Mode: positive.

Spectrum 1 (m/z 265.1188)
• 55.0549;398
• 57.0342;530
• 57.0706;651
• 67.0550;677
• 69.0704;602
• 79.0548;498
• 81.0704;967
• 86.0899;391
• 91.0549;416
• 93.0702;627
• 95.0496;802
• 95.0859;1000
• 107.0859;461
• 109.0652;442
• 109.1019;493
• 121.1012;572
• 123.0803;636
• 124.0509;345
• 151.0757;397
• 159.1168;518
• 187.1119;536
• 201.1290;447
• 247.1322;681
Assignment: Best ion formula, uncertain: C13H17N2O4+. It comes off at 8.4 min.
Peaks:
- m/z 55.0549 C4H7+
- m/z 57.0342 C3H5O+
- m/z 57.0706 C4H9+
- m/z 67.0550 C5H7+
- m/z 69.0704 C5H9+
- m/z 79.0548 C6H7+
- m/z 81.0704 C6H9+
- m/z 91.0549 C7H7+
- m/z 93.0702 C7H9+
- m/z 95.0496 C6H7O+
- m/z 95.0859 C7H11+
- m/z 107.0859 C8H11+
- m/z 109.0652 C7H9O+
- m/z 109.1019 C8H13+
- m/z 121.1012 C9H13+
- m/z 123.0803 C8H11O+
- m/z 151.0757 C9H11O2+
- m/z 159.1168 C12H15+
Structure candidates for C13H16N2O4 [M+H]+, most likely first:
- 0.19 tert-butyl 5-nitro-1,3-dihydroisoindole-2-carboxylate, CC(C)(C)OC(=O)N1Cc2ccc([N+](=O)[O-])cc2C1
- 0.81 not listed

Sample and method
Source given for the study: chemicals
Acquired on: Q Exactive Plus
Preparation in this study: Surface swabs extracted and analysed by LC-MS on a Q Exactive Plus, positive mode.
Material: surface swab
Setting: tap
Method: positive mode, Q Exactive Plus
Title: 06242021-swab-project- -run-by
Keywords: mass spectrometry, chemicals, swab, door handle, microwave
